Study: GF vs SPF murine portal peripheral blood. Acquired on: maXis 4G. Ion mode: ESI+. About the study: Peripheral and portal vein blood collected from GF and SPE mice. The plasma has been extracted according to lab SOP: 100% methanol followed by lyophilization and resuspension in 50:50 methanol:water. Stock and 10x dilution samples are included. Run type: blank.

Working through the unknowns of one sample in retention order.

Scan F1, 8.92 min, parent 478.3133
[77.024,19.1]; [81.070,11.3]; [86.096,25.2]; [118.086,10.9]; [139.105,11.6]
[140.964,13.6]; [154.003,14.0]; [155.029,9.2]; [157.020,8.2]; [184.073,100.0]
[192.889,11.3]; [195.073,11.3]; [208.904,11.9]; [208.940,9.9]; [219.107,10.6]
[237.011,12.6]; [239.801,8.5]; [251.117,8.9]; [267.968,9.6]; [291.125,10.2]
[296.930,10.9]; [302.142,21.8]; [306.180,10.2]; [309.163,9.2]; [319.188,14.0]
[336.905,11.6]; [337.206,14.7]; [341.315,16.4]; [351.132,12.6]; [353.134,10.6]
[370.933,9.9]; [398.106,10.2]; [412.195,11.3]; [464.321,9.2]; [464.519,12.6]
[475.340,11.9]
No confident formula. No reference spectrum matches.

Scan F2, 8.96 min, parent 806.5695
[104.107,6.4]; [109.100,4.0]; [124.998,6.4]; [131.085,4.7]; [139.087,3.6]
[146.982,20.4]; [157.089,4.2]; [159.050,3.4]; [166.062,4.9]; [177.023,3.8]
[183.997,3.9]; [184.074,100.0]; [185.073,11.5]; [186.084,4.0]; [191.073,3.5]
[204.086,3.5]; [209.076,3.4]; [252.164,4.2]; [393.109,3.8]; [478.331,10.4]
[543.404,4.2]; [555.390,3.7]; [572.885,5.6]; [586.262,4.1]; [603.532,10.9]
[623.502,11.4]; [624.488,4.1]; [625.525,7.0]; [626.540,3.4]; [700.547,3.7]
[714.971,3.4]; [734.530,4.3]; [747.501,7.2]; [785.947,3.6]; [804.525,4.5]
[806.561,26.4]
C46H81NO8P+; most likely C46H80NO8P as [M+H]+. No structure assigned. Class: Glycerophospholipids. Confidence 0.82.
Peak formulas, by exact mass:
  m/z 104.107 C5H14NO+
  m/z 184.074 C5H15NO4P+
  m/z 478.331 C24H49NO6P+
  m/z 543.404 C27H60O8P+
  m/z 625.525 C41H69O4+
  m/z 734.530 C46H73NO4P+ (H8O4 lost)
  m/z 747.501 C43H72O8P+ (C3H9N lost)

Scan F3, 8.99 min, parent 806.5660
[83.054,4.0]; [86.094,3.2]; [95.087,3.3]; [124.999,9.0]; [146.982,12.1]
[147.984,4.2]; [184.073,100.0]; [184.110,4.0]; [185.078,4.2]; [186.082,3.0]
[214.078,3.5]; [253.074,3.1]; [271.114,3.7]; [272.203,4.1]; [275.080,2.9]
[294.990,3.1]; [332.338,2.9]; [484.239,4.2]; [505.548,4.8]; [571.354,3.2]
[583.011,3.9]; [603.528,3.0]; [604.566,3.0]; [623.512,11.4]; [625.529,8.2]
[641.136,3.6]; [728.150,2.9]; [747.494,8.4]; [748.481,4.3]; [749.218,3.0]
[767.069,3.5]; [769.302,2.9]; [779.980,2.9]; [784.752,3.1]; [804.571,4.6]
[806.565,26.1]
C46H81NO8P+; most likely C46H80NO8P as [M+H]+. No structure assigned. Class: Glycerophospholipids. Confidence 0.75.
Peak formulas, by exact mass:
  m/z 184.073 C9H12O4+•
  m/z 184.110 C6H19NO3P+
  m/z 272.203 C18H26NO+
  m/z 806.565 C46H81NO8P+ precursor

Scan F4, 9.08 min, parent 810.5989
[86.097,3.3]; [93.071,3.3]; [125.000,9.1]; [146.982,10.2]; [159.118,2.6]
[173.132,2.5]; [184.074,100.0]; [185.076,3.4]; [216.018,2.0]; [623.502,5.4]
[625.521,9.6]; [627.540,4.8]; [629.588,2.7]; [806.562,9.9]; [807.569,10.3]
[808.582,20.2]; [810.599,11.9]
C46H85NO8P+; most likely C46H84NO8P as [M+H]+. No structure assigned. Class: Glycerophospholipids. Confidence 0.89.
Peak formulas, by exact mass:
  m/z 125.000 C2H6O4P+
  m/z 184.074 C5H15NO4P+
  m/z 623.502 C34H72O7P+
  m/z 627.540 C41H71O4+
  m/z 810.599 C46H85NO8P+ precursor

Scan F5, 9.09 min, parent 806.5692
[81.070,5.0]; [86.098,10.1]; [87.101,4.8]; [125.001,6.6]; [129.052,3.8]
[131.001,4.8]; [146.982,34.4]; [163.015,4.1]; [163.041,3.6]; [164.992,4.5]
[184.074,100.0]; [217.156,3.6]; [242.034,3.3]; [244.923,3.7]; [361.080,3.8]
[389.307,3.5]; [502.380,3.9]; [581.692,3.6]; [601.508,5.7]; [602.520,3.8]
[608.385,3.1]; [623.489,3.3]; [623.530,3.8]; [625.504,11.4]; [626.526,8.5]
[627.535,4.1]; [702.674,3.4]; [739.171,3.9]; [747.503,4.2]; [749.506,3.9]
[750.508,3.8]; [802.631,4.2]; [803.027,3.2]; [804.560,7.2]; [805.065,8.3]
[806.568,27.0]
C46H81NO8P+; most likely C46H80NO8P as [M+H]+. No structure assigned. Class: Glycerophospholipids. Confidence 0.98.
Peak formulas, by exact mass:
  m/z 81.070 C6H9+
  m/z 86.098 C5H12N+
  m/z 125.001 C2H6O4P+
  m/z 184.074 C5H15NO4P+
  m/z 627.535 C41H71O4+
  m/z 747.503 C43H72O8P+ (C3H9N lost)
  m/z 806.568 C46H81NO8P+ precursor

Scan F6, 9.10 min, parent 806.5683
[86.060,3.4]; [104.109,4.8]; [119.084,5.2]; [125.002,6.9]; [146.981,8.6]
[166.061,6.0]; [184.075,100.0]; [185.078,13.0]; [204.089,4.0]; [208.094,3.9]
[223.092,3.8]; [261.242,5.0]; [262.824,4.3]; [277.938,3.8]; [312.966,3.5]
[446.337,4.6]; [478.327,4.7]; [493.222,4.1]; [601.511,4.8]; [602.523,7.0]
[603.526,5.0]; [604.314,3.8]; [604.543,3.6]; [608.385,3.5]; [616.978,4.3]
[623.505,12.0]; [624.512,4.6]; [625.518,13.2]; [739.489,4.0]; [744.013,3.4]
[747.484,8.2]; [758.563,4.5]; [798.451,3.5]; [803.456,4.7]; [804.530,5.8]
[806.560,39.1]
Probably PC 38:6, C46H80NO8P, as [M+H]+. Confidence 0.81.
Peak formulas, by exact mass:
  m/z 184.075 C5H15NO4P+

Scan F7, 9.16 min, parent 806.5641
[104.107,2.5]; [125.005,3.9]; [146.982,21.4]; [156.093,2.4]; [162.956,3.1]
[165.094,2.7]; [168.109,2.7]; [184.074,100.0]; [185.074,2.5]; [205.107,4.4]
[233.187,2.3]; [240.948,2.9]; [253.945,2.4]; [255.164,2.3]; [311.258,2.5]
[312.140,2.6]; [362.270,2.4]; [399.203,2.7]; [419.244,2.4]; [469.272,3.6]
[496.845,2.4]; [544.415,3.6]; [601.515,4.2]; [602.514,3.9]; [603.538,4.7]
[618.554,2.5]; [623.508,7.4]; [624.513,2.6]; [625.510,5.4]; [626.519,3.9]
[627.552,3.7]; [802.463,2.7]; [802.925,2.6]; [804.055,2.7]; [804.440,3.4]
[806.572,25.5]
C46H81NO8P+; most likely C46H80NO8P as [M+H]+. No structure assigned. Class: Glycerophospholipids. Confidence 0.89.
Peak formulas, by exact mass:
  m/z 184.074 C5H15NO4P+
  m/z 205.107 C9H17O5+
  m/z 603.538 C39H71O4+
  m/z 806.572 C46H81NO8P+ precursor

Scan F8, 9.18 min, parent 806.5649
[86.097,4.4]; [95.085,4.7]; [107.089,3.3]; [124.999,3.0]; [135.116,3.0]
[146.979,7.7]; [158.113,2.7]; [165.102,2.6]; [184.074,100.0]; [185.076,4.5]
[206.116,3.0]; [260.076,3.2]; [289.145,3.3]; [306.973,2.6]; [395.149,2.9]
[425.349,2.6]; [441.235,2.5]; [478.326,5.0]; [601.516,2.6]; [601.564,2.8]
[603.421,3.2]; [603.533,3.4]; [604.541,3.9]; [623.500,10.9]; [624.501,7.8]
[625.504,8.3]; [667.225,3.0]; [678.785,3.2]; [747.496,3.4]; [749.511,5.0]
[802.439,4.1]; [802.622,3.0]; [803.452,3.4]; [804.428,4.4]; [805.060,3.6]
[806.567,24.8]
C46H81NO8P+; most likely C46H80NO8P as [M+H]+. No structure assigned. Class: Glycerophospholipids. This scan alone may not settle the call. Confidence 0.88.
Peak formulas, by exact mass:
  m/z 86.097 C5H12N+
  m/z 95.085 C7H11+
  m/z 184.074 C5H15NO4P+
  m/z 806.567 C46H81NO8P+ precursor

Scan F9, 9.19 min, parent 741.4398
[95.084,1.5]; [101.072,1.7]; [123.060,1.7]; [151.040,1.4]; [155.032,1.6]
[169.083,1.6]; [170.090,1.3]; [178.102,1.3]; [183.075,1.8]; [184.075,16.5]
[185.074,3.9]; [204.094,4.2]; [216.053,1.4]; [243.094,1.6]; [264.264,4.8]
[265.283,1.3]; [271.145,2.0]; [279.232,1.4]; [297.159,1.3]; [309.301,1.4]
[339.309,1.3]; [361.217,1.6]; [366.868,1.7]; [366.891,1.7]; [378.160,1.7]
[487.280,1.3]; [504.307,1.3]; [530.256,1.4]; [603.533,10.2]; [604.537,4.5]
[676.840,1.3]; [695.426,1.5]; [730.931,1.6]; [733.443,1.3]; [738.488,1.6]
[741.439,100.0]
No confident formula. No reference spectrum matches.

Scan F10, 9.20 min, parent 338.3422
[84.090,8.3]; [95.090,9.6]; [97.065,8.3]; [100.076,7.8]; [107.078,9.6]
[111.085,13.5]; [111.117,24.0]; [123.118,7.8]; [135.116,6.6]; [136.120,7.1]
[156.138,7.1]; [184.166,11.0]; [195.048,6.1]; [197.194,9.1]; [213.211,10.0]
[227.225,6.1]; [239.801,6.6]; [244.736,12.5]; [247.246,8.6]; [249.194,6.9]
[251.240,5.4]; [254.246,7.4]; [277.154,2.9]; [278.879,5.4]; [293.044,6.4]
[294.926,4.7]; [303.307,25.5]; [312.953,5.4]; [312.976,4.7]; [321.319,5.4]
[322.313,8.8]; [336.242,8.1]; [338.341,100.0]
Mass differences fit H2O + NH3 to 303.307. No confident formula. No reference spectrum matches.

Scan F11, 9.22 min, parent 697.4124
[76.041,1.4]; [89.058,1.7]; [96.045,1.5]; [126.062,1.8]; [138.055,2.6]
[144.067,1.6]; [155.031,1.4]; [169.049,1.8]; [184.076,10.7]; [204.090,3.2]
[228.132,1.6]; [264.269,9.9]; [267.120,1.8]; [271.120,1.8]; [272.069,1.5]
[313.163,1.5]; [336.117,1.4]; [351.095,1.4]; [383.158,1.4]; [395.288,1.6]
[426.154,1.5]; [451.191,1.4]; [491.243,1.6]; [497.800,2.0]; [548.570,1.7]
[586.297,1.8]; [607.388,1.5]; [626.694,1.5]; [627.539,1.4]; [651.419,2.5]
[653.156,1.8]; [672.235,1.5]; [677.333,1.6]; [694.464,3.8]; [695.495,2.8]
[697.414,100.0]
No confident formula. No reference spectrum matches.

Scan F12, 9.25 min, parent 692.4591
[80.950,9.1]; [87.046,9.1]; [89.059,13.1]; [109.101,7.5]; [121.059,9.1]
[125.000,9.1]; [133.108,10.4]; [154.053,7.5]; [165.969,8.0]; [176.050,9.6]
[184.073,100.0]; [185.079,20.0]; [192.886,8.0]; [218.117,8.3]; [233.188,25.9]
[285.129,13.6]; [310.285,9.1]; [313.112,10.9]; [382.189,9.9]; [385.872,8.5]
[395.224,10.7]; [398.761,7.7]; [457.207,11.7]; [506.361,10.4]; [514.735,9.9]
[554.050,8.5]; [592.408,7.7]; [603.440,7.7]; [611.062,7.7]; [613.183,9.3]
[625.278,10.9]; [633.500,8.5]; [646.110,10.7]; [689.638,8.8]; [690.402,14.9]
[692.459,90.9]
No confident formula. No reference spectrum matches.

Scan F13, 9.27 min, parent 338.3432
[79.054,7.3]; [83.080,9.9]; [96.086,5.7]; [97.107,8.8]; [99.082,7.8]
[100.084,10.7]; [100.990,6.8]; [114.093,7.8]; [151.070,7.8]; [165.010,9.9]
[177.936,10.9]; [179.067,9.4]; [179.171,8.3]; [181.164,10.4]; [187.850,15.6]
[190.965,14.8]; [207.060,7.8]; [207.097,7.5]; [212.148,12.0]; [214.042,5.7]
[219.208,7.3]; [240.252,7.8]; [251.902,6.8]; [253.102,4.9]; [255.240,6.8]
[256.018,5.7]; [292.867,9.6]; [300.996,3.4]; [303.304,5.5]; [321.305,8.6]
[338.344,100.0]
Composition C22H44NO+; not identified further. This scan alone may not settle the call.

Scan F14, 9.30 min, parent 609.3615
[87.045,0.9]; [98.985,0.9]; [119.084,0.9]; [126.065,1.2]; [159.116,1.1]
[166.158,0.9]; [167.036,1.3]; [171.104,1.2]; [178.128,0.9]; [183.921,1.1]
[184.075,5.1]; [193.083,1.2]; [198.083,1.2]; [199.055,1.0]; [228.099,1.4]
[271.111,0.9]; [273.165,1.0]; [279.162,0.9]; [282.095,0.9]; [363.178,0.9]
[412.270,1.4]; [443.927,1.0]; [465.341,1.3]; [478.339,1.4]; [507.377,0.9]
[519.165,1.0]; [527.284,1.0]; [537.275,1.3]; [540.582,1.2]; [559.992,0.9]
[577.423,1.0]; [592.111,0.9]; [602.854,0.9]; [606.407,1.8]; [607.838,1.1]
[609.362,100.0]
No confident formula. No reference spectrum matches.

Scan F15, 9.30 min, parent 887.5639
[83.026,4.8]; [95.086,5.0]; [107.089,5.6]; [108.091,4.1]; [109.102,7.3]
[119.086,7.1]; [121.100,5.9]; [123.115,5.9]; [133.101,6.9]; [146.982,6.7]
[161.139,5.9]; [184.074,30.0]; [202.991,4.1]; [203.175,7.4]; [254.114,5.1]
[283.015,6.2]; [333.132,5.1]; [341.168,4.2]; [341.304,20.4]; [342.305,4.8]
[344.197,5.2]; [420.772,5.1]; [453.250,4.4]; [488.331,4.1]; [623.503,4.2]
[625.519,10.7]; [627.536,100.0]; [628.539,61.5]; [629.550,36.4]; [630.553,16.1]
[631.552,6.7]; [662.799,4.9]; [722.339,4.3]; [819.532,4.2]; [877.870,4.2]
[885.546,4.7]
No confident formula. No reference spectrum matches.

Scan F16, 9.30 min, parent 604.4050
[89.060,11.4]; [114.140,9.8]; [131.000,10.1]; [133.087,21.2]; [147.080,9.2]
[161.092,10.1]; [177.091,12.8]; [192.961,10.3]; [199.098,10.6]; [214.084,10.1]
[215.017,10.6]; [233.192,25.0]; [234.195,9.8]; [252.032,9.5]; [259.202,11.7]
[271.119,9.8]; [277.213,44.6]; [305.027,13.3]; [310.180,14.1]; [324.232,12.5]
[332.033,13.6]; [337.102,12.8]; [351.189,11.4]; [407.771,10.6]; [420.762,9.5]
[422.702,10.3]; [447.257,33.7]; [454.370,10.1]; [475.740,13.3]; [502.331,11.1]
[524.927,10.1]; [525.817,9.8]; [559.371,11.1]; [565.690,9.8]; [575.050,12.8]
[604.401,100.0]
No confident formula. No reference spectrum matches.
